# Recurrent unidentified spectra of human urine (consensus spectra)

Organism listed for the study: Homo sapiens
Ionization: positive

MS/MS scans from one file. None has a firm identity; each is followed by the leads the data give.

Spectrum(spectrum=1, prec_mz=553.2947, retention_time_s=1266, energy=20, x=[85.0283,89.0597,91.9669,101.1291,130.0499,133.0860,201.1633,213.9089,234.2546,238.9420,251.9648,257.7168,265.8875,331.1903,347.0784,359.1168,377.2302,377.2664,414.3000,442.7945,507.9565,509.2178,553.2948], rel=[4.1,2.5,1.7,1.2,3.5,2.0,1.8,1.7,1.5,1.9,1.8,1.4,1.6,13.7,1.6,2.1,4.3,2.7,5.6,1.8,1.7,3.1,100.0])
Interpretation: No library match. No confident formula. Low-mass fragments fit 133.0860 C6H13O3+, 130.0499 C5H8NO3+, 89.0597 C4H9O2+, 85.0283 C4H5O2+. Often a marker: 89.0597 (polyethylene glycol unit); isomers are possible.

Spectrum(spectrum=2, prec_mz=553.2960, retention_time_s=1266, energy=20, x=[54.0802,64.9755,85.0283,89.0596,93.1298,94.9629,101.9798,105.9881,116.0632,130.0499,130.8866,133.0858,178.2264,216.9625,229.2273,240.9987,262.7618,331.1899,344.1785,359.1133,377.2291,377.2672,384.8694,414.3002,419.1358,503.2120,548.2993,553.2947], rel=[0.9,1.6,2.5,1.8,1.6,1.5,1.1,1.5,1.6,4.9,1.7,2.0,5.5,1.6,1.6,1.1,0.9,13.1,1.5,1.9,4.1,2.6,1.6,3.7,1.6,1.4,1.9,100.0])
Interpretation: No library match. No confident formula. Low-mass fragments fit 133.0858 C6H13O3+, 130.0499 C5H8NO3+, 89.0596 C4H9O2+, 85.0283 C4H5O2+. Often a marker: 133.0858 (polyethylene glycol unit); isomers are possible.

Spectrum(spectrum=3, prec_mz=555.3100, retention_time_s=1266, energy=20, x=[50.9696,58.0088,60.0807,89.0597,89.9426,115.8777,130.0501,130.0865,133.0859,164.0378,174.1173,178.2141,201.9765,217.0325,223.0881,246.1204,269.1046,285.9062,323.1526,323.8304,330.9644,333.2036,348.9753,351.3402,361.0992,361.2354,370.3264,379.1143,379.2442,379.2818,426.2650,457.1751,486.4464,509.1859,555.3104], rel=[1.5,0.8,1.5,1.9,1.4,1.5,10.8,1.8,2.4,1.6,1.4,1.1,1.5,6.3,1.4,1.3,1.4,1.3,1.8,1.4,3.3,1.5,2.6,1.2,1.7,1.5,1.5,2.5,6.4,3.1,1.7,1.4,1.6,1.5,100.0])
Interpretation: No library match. No confident formula. Low-mass fragments fit 133.0859 C6H13O3+, 130.0865 C6H12NO2+, 130.0501 C5H8NO3+, 89.0597 C4H9O2+, 60.0807 C3H10N+. Often a marker: 133.0859 (polyethylene glycol unit), 89.0597 (polyethylene glycol unit); isomers are possible.

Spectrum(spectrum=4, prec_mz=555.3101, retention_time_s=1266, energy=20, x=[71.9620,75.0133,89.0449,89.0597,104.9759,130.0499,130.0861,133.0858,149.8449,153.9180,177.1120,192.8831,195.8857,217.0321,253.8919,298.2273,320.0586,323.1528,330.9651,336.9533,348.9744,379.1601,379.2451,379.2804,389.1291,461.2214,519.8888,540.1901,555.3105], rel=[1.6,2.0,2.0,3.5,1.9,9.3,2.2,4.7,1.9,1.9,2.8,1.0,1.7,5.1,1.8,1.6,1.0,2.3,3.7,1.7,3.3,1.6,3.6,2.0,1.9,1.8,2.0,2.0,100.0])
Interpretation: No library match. Tentative formulas, best first: C28H47N2O7S+ 0.21. Low-mass fragments fit 133.0858 C6H13O3+, 130.0861 C6H12NO2+, 130.0499 C5H8NO3+, 89.0597 C4H9O2+. Often a marker: 133.0858 (polyethylene glycol unit), 89.0597 (polyethylene glycol unit); isomers are possible.

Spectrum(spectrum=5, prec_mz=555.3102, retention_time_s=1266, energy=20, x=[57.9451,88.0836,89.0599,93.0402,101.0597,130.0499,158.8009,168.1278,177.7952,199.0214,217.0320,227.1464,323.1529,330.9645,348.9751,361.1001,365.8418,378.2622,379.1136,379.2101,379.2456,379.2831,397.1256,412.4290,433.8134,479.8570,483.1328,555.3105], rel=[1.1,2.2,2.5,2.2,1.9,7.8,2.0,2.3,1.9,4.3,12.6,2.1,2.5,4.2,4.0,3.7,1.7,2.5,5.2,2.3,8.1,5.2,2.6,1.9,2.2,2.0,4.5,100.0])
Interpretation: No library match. Tentative formulas, best first: C28H47N2O7S+ 0.14. Low-mass fragments fit 130.0499 C5H8NO3+, 101.0597 C5H9O2+, 89.0599 C4H9O2+. Often a marker: 89.0599 (polyethylene glycol unit); isomers are possible.

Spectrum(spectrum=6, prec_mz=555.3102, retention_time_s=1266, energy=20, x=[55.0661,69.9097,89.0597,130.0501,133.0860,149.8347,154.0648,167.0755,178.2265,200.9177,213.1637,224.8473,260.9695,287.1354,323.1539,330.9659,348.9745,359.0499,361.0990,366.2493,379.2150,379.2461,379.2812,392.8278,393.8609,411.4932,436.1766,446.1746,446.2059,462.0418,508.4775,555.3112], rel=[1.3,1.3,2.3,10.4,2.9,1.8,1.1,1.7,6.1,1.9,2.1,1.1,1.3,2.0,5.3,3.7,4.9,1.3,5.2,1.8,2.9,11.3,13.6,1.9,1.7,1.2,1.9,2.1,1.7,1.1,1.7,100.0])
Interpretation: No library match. No confident formula. Low-mass fragments fit 133.0860 C6H13O3+, 130.0501 C5H8NO3+, 89.0597 C4H9O2+. Often a marker: 133.0860 (polyethylene glycol unit), 89.0597 (polyethylene glycol unit); isomers are possible.

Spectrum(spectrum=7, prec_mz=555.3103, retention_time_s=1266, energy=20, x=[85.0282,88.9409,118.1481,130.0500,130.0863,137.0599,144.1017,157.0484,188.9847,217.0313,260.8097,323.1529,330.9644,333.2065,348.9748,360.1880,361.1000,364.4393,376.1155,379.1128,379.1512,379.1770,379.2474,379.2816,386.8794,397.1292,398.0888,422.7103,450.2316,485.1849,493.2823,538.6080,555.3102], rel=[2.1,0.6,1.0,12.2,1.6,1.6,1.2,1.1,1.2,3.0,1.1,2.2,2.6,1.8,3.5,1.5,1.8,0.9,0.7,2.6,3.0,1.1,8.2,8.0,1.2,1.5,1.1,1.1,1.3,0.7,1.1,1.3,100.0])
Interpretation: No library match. Tentative formulas, best first: C28H47N2O7S+ 0.37. Low-mass fragments fit 144.1017 C7H14NO2+, 137.0599 C8H9O2+, 130.0863 C6H12NO2+, 130.0500 C5H8NO3+, 85.0282 C4H5O2+.

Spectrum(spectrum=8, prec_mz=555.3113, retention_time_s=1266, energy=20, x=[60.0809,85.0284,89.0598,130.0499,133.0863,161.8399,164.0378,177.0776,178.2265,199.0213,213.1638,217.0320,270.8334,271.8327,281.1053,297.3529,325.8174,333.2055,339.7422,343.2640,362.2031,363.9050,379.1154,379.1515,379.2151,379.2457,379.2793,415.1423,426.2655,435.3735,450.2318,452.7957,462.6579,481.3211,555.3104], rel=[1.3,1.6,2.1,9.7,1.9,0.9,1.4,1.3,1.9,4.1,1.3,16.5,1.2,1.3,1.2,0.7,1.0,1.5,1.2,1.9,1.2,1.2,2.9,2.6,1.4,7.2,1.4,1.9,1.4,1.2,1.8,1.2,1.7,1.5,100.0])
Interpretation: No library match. No confident formula. Low-mass fragments fit 133.0863 C6H13O3+, 130.0499 C5H8NO3+, 89.0598 C4H9O2+, 85.0284 C4H5O2+, 60.0809 C3H10N+.

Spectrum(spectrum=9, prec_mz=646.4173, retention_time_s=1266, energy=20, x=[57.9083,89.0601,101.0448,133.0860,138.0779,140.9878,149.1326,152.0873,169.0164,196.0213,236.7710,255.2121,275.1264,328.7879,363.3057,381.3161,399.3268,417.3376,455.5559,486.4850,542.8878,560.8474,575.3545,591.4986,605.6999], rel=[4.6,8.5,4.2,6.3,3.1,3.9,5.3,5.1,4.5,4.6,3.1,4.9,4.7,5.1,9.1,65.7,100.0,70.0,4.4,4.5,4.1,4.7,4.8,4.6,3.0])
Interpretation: Ion C33H60NO11+, likely [M+NH4]+ of C33H56O11; structure open.

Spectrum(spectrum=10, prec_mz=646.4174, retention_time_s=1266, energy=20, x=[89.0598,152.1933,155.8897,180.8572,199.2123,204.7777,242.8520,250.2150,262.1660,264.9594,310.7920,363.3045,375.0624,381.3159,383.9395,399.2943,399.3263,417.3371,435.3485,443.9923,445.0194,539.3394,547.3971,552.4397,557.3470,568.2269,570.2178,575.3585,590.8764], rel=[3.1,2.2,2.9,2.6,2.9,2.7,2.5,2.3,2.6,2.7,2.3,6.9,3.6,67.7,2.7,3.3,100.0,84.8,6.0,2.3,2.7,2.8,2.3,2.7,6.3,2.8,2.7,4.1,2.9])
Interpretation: Ion C33H60NO11+, likely [M+NH4]+ of C33H56O11; structure open.

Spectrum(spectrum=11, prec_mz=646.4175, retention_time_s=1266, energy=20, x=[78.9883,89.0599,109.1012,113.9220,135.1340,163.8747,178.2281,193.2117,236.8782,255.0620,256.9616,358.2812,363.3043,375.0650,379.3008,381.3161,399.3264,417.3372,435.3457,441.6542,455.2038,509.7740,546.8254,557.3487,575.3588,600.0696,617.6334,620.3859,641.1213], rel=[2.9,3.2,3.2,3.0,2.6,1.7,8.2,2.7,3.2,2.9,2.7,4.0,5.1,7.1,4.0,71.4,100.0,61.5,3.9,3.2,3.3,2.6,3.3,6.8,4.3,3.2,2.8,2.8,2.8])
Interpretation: Ion C33H60NO11+, likely [M+NH4]+ of C33H56O11; structure open.

Spectrum(spectrum=12, prec_mz=651.3715, retention_time_s=1266, energy=20, x=[89.0596,103.9971,127.0120,133.0859,177.1122,184.0485,255.2110,291.8659,332.9226,344.8289,371.7982,475.1997,475.3395,475.7026,505.2114,505.7131,506.2119,538.6427,547.4031,576.1974,617.6255,651.3710], rel=[3.9,1.3,1.3,4.8,1.3,1.1,1.4,1.3,1.3,1.4,1.2,1.6,100.0,2.1,2.8,6.4,2.1,1.2,1.2,1.4,1.3,32.8], annotation=["","","","C6H13O3+","","","","","","","","","C27H48NaO5+ (C6H8O6 lost)","","","","","","","","","precursor"])
Interpretation: Ion C33H56NaO11+, likely [M+Na]+ of C33H56O11; structure open. Class: Steroids and steroid derivatives. This scan alone may not settle the call.
Structure candidates for C33H56O11 [M+Na]+, most likely first: CC(CC(CC(C)(C)O)OC1OC(C(=O)O)C(O)C(O)C1O)C1CCC2C3C(O)CC4CC(O)CCC4(C)C3CC(O)C12C, p=13%; other, p=87%

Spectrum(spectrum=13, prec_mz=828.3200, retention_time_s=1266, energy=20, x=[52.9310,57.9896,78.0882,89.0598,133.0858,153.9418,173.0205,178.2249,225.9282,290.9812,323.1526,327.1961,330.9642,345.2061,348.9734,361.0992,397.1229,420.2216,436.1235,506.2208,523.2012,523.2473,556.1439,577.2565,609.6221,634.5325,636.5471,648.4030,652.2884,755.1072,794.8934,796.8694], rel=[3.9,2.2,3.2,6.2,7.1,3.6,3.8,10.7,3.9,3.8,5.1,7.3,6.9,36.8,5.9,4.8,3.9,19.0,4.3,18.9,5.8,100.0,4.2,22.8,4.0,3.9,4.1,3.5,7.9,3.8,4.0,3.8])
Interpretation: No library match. No confident formula. Low-mass fragments fit 133.0858 C6H13O3+, 89.0598 C4H9O2+.

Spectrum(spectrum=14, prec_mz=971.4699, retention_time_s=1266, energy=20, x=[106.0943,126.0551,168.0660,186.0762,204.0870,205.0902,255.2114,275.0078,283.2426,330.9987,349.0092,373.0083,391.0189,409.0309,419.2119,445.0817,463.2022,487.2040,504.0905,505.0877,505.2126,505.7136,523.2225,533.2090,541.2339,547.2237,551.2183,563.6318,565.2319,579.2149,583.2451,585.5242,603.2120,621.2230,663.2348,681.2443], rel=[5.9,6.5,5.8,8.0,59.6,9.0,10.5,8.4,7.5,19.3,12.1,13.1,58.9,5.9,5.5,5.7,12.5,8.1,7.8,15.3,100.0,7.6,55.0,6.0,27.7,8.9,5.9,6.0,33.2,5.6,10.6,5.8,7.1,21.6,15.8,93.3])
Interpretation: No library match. No confident formula. Low-mass fragments fit 168.0660 C8H10NO3+, 126.0551 C6H8NO2+.

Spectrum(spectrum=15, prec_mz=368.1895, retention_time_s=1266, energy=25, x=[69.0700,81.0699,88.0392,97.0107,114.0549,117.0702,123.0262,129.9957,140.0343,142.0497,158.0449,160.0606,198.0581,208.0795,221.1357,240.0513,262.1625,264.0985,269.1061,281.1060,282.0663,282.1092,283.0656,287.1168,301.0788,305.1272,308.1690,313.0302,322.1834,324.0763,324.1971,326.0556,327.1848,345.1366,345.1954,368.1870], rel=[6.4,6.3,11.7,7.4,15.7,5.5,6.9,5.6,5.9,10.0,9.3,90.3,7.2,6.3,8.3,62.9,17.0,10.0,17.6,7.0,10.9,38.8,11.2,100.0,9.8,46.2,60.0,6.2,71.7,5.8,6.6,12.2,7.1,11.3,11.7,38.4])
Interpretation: The ion is C19H30NO4S+. This scan alone may not settle the call.
